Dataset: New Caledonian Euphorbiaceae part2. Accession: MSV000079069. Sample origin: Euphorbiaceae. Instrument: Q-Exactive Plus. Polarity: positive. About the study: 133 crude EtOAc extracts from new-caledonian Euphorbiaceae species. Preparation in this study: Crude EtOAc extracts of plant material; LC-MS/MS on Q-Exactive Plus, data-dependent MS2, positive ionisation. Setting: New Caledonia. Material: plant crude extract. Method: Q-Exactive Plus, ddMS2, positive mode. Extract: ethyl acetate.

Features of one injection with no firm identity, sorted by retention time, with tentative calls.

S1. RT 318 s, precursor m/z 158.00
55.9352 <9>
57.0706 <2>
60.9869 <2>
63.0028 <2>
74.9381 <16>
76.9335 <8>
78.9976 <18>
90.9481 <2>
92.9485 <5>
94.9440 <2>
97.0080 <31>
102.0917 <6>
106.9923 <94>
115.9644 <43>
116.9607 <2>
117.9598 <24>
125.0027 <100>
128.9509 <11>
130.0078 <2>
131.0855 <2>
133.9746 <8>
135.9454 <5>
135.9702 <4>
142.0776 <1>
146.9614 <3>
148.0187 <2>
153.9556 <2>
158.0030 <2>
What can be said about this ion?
Likely inorganic or metal-containing ion. A better scan would help confirm this.

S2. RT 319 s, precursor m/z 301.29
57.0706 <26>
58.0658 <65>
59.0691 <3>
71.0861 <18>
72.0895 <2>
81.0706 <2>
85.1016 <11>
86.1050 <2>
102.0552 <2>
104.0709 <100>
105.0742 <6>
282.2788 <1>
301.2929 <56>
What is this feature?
Small ions: 85.1016 C6H13+, 71.0861 C5H11+.

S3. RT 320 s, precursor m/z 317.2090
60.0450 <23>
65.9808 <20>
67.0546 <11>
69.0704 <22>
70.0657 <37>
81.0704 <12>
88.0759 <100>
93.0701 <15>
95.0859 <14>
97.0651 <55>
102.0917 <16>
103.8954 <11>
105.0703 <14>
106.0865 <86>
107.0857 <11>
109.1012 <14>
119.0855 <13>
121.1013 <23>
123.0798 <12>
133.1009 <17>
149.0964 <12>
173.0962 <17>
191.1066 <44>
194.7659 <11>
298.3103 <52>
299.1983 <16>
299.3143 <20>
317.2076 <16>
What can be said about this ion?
Small ions: 149.0964 C10H13O+, 133.1009 C10H13+, 119.0855 C9H11+, 109.1012 C8H13+, 107.0857 C8H11+, 106.0865 C4H12NO2+, 105.0703 C8H9+, 102.0917 C5H12NO+, 97.0651 C6H9O+, 95.0859 C7H11+, 93.0701 C7H9+, 88.0759 C4H10NO+, 81.0704 C6H9+, 70.0657 C4H8N+, 69.0704 C5H9+, 67.0546 C5H7+, 60.0450 C2H6NO+.

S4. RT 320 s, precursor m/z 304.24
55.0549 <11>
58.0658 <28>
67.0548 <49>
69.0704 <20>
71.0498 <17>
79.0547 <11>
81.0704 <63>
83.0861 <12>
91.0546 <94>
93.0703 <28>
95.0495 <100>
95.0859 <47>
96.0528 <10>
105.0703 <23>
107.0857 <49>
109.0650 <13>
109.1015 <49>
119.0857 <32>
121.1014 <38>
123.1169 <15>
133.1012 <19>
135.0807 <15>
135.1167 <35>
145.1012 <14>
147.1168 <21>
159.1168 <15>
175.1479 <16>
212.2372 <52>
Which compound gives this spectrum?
Small ions: 159.1168 C12H15+, 147.1168 C11H15+, 145.1012 C11H13+, 135.1167 C10H15+, 135.0807 C9H11O+, 133.1012 C10H13+, 123.1169 C9H15+, 119.0857 C9H11+, 109.1015 C8H13+, 109.0650 C7H9O+, 107.0857 C8H11+, 105.0703 C8H9+, 95.0859 C7H11+, 95.0495 C6H7O+, 93.0703 C7H9+, 91.0546 C7H7+, 83.0861 C6H11+, 81.0704 C6H9+, 79.0547 C6H7+, 71.0498 C4H7O+, 69.0704 C5H9+, 67.0548 C5H7+.

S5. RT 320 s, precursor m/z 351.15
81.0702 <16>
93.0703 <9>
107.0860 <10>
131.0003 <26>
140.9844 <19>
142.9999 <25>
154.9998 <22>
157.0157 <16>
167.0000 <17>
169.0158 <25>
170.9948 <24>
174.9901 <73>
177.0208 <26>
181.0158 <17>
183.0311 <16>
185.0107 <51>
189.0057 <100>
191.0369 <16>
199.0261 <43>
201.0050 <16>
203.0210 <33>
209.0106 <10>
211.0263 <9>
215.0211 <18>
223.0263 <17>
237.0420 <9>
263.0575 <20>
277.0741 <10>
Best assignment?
Probably not a sample metabolite as such: nickel adduct ion, NiC15H33O3S+.

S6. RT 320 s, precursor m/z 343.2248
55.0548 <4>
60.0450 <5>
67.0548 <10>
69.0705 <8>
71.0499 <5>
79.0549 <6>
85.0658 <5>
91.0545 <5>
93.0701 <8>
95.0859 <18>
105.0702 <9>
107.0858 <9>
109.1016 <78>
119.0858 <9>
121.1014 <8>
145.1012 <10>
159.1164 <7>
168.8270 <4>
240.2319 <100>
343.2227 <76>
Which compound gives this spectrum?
Small ions: 145.1012 C11H13+, 119.0858 C9H11+, 109.1016 C8H13+, 107.0858 C8H11+, 105.0702 C8H9+, 95.0859 C7H11+, 93.0701 C7H9+, 91.0545 C7H7+, 79.0549 C6H7+, 69.0705 C5H9+, 67.0548 C5H7+, 60.0450 C2H6NO+.

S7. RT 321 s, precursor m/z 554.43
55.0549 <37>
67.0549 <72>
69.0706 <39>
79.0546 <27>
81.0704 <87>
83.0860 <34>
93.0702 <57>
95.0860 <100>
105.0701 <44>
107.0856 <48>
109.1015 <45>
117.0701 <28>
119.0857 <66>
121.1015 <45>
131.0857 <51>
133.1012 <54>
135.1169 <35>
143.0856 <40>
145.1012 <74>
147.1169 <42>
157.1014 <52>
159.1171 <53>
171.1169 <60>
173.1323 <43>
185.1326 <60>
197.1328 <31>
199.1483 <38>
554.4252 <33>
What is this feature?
Small ions: 173.1323 C13H17+, 171.1169 C13H15+, 159.1171 C12H15+, 157.1014 C12H13+, 147.1169 C11H15+, 145.1012 C11H13+, 143.0856 C11H11+, 135.1169 C10H15+, 133.1012 C10H13+, 131.0857 C10H11+, 119.0857 C9H11+, 117.0701 C9H9+, 109.1015 C8H13+, 107.0856 C8H11+, 105.0701 C8H9+, 95.0860 C7H11+, 93.0702 C7H9+, 83.0860 C6H11+, 81.0704 C6H9+, 79.0546 C6H7+, 67.0549 C5H7+.

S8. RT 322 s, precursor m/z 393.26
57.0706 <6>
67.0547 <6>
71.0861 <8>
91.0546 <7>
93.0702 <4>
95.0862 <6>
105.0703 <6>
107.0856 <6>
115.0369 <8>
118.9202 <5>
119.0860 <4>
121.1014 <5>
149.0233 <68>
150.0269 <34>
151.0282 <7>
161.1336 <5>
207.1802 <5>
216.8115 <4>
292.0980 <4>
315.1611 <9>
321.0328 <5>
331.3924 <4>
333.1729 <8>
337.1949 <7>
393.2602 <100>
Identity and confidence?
Small ions: 119.0860 C9H11+, 107.0856 C8H11+, 105.0703 C8H9+, 95.0862 C7H11+, 93.0702 C7H9+, 91.0546 C7H7+, 71.0861 C5H11+, 67.0547 C5H7+.
